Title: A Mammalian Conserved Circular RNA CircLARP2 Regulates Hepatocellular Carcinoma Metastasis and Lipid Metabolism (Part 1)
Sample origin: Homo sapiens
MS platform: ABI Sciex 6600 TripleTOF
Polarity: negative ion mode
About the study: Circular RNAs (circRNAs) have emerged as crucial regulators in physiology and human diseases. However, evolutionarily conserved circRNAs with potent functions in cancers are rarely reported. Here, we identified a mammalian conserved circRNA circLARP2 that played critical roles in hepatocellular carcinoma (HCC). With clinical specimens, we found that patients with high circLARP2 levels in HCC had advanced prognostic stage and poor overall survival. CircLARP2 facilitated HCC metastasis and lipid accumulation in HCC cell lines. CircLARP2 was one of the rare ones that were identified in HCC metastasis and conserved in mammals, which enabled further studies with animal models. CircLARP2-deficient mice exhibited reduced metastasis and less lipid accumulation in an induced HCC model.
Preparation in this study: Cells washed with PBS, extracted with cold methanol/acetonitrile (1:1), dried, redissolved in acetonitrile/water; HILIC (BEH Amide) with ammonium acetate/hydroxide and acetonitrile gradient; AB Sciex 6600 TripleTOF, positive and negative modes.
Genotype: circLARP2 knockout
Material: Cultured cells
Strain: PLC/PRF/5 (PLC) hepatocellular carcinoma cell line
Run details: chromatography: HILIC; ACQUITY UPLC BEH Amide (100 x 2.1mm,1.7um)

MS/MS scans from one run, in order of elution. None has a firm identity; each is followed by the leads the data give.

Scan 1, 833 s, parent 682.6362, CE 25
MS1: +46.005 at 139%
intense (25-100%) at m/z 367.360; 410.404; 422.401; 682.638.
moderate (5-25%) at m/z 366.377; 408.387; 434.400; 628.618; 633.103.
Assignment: Tentative composition C42H84NO5-. (p = 0.74).
Assigned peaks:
  367.360 = C24H47O2-
  408.387 = C26H50NO2-
  422.401 = C27H52NO2-
  682.638 = precursor

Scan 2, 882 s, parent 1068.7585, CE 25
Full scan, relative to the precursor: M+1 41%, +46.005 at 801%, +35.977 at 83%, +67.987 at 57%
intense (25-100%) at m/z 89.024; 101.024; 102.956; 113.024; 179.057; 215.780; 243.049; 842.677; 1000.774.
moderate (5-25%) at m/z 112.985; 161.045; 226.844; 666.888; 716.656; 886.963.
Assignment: Tentative composition C57H107NNaO15-. Another ion of the same compound would help confirm this.

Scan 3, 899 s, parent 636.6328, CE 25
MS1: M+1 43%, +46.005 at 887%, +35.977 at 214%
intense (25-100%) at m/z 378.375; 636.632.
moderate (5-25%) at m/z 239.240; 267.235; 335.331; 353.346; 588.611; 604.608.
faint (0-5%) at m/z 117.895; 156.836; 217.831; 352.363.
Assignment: Tentative composition C41H82NO3-. Another ion of the same compound would help confirm this.

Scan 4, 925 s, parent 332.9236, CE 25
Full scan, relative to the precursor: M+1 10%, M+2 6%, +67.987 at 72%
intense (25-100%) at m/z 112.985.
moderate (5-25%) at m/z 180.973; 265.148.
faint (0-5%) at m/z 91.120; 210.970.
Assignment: Reads as inorganic or metal-containing ion. This scan alone may not settle the call. (p = 0.78)

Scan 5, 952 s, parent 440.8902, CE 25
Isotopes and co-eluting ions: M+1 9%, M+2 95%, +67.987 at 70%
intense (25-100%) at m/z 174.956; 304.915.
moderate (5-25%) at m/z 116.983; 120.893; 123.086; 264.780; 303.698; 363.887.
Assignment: Reads as inorganic or metal-containing ion. (p = 0.65)

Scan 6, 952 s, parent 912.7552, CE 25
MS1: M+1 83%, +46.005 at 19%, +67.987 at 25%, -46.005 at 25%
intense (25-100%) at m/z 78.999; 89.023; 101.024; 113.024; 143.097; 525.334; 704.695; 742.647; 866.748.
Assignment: Tentative composition C53H102NO10-.

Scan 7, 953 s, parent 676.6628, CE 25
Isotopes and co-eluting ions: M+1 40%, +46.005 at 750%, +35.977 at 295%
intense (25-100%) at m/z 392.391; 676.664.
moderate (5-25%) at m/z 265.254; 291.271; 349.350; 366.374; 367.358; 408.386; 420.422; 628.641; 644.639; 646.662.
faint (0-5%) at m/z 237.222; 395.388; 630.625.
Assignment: A weak lead: Cer 44:1;O2, C44H87NO3, [M-H]-. (p = 0.62).
Assigned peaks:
  237.222 = C16H29O-
  265.254 = C18H33O-
  291.271 = C20H35O-
  366.374 = C24H48NO-
  392.391 = C26H50NO-
  408.386 = C26H50NO2-
  420.422 = C28H54NO-
  628.641 = C43H82NO- (CH4O2 lost)
  676.664 = precursor

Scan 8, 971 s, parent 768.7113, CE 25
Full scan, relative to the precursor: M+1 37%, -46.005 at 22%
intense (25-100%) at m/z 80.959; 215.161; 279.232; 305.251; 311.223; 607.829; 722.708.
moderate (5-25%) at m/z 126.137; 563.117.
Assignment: Tentative composition C47H94NO6-.

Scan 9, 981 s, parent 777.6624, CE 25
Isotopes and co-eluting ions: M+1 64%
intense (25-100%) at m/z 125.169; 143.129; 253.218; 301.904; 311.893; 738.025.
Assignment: Tentative composition C48H89O7-. This scan alone may not settle the call. Much of the strong signal is not assigned to this ion.

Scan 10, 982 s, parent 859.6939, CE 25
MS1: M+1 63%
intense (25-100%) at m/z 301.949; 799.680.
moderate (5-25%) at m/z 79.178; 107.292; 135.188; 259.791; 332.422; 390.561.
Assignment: Ion formula C48H96N2O8P-; adduct and structure open. Much of the strong signal is not assigned to this ion.

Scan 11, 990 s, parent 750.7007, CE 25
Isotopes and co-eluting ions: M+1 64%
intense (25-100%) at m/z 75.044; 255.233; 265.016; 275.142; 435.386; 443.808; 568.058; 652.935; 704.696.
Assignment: Tentative composition C47H92NO5-.

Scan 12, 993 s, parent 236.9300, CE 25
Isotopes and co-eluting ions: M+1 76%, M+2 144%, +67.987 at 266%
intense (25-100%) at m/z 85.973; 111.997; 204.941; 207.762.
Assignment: Reads as inorganic or metal-containing ion. (p = 0.65)

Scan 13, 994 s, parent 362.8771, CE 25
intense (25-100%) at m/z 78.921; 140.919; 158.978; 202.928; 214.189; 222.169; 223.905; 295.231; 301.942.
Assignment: Reads as inorganic or metal-containing ion. (p = 0.65)

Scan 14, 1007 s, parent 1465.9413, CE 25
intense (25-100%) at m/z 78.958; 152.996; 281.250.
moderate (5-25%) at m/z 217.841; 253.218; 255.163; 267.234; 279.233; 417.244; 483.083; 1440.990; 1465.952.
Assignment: A weak lead: CL 68:5, C77H140O17P2, [M-H+HCOONa]-. Another ion of the same compound would help confirm this. (p = 0.67) The spectrum may be mixed.
Assigned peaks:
  253.218 = C16H29O2-
  267.234 = C17H31O2-
  281.250 = C18H33O2-
  417.244 = C28H33O3-
  1465.952 = precursor

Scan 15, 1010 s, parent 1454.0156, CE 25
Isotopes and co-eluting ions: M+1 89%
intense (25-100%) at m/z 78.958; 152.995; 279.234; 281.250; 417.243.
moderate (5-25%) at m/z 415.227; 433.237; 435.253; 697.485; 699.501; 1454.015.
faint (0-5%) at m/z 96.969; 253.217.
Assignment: Tentative composition C81H147O17P2-. This spectrum alone may not be enough to confirm it. (p = 0.53).
Assigned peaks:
  152.995 = C3H6O5P-
  279.234 = C18H31O2-
  281.250 = C18H33O2-
  415.227 = C21H36O6P-
  417.243 = C21H38O6P-
  433.237 = C21H38O7P-
  435.253 = C21H40O7P-
  1454.015 = precursor

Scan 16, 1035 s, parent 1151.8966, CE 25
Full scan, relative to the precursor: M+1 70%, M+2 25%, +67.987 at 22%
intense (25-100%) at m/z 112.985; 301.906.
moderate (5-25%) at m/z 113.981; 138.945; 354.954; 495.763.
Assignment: Tentative composition C64H125N2NaO11P-. Another ion of the same compound would help confirm this. (p = 0.68).
Assigned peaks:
  112.985 = C2H2NaO4-
  113.981 = CHNNaO4-
